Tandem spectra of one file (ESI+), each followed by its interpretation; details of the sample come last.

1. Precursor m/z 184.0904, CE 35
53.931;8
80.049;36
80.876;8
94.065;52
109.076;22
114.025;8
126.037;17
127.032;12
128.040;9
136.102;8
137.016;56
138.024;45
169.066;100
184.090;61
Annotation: Ion C8H14N3S+, likely [M+H]+ of C8H13N3S; structure open. RT = 398 s.
Fragment ions: 184.090 precursor; 169.066 C7H11N3S+•; 138.024 C6H6N2S+•; 127.032 C5H7N2S+; 126.037 C6H8NS+; 109.076 C6H9N2+; 94.065 C6H8N+; 80.049 C5H6N+

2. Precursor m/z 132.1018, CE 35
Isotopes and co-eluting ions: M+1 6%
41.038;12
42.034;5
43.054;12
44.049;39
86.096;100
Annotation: Likely Leucine, CC(C)CC(N)C(=O)O or a close isomer (C6H13NO2, [M+H]+). Likely class: Carboxylic acids and derivatives. RT = 399 s.
Fragment ions: 86.096 C5H12N+; 44.049 C2H6N+; 43.054 C3H7+; 42.034 C2H4N+; 41.038 C3H5+
Possible structures for C6H13NO2 [M+H]+ (probability): Leucine, CC(C)CC(N)C(=O)O 41%; not listed 59%

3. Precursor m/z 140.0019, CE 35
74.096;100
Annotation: Reads as inorganic or metal-containing ion. This scan alone may not settle the call. The spectrum may be mixed. RT = 400 s

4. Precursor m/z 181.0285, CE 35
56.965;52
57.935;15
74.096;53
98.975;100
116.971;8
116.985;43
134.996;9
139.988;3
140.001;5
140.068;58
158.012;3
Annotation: Reads as inorganic or metal-containing ion. RT = 401 s

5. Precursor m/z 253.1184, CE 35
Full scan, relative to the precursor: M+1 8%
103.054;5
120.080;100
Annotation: [M+H]+ of C12H16N2O4; a weak lead is H-Phe-Ser-OH, NC(Cc1ccccc1)C(=O)NC(CO)C(=O)O or something close to it. Likely class: Carboxylic acids and derivatives. RT = 402 s.
Fragment ions: 120.080 C8H10N+; 103.054 C8H7+
Possible structures for C12H16N2O4 [M+H]+ (probability): H-Phe-Ser-OH, NC(Cc1ccccc1)C(=O)NC(CO)C(=O)O 45%; not listed 55%

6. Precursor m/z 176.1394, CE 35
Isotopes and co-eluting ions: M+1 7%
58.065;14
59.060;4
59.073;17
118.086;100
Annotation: Ion formula probably C7H18N3O2+. RT = 402 s.
Fragment ions: 118.086 C5H12NO2+; 59.060 C2H7N2+; 58.065 C3H8N+

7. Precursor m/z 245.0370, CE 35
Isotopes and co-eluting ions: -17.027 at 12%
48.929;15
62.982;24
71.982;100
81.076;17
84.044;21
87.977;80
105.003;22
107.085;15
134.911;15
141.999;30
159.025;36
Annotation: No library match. No confident formula. RT = 402 s

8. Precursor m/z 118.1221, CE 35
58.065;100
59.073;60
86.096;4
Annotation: Ion C6H16NO+, likely [M+H]+ of C6H15NO; structure open. The spectrum may be mixed. RT = 404 s.
Fragment ions: 86.096 C5H12N+; 58.065 C3H8N+
Possible structures for C6H16NO [M]+ (probability): 2-methylcholine, CC(O)C[N+](C)(C)C 12%; 3-hydroxypropyl(trimethyl)azanium, C[N+](C)(C)CCCO 4%; not listed 84%

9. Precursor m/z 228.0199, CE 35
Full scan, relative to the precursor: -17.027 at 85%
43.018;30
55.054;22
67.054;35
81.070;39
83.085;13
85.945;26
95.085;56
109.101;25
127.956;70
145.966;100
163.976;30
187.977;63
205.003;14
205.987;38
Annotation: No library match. No confident formula. RT = 406 s

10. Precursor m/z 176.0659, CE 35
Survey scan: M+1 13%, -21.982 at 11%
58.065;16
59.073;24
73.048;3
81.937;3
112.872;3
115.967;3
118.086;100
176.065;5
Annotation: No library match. No confident formula. RT = 406 s

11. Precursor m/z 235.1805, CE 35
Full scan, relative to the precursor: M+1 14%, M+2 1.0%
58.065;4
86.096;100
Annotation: Ion C14H23N2O+, likely [M+H]+ of C14H22N2O; structure open. RT = 407 s.
Fragment ions: 86.096 C5H12N+; 58.065 C3H8N+

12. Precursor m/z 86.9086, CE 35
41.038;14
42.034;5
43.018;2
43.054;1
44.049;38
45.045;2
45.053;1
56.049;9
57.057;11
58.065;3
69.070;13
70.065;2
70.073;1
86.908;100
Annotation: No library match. No confident formula. RT = 409 s

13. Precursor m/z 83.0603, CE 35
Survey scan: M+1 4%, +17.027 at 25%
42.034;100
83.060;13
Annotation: Composition C4H7N2+; not identified further. RT = 409 s.
Fragment ions: 83.060 precursor; 42.034 C2H4N+

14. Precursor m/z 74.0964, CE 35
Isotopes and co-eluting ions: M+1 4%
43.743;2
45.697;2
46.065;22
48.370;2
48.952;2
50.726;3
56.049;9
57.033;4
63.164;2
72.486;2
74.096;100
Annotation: Composition C4H12N+; not identified further. RT = 410 s

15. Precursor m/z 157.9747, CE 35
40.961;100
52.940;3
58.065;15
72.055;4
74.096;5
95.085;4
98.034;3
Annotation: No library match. No confident formula. The spectrum may be mixed. RT = 410 s

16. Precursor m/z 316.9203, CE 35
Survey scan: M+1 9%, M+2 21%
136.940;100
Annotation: Reads as salt cluster ion (C4H9O8PNaK2+). RT = 412 s

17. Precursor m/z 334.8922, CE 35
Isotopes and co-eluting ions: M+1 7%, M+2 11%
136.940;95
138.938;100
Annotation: Reads as inorganic or metal-containing ion. RT = 412 s

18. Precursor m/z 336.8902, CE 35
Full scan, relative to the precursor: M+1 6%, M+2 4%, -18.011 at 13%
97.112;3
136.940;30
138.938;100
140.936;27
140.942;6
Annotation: Reads as inorganic or metal-containing ion. RT = 412 s

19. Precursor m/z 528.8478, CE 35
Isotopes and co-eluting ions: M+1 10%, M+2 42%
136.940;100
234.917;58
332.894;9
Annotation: Reads as inorganic or metal-containing ion. RT = 412 s

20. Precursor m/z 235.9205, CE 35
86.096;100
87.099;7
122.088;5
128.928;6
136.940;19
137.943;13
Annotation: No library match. No confident formula. Losses from the precursor: H3PO4 to 137.943. RT = 412 s

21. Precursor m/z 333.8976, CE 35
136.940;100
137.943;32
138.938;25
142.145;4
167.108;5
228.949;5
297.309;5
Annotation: Reads as inorganic or metal-containing ion. RT = 412 s

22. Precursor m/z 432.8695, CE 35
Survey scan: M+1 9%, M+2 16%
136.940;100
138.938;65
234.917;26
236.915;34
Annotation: Reads as inorganic or metal-containing ion. RT = 413 s

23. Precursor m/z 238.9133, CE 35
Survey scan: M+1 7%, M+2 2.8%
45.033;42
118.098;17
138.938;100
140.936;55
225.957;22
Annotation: Reads as inorganic or metal-containing ion. RT = 413 s

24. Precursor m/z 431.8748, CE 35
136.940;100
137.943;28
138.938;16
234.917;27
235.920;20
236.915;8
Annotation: Reads as inorganic or metal-containing ion. RT = 413 s

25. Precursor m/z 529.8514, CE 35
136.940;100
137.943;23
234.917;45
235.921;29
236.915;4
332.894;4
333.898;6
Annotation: Reads as inorganic or metal-containing ion. RT = 413 s

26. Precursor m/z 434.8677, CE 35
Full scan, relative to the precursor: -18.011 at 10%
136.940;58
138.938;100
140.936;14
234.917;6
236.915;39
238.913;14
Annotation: Reads as inorganic or metal-containing ion. RT = 413 s

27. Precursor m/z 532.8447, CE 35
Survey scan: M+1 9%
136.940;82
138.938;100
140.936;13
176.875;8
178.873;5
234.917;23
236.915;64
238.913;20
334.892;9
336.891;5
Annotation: Reads as inorganic or metal-containing ion. RT = 414 s

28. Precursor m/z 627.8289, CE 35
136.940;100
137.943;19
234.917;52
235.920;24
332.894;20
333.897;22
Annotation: Reads as inorganic or metal-containing ion. RT = 414 s

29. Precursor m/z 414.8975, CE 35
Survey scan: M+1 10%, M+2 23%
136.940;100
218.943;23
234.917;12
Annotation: Reads as inorganic or metal-containing ion. This scan alone may not settle the call. RT = 414 s

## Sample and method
Sample origin: Homo sapiens
MS platform: Thermo Orbitrap Fusion Lumos Tribrid
Method: HILIC positive
Time: day 28 after CAR T infusion
Clinical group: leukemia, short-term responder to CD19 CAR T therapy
Material: bone marrow serum
Treatment: CD19 CAR T cell therapy
Run details: outcome: Short term responders
Dataset: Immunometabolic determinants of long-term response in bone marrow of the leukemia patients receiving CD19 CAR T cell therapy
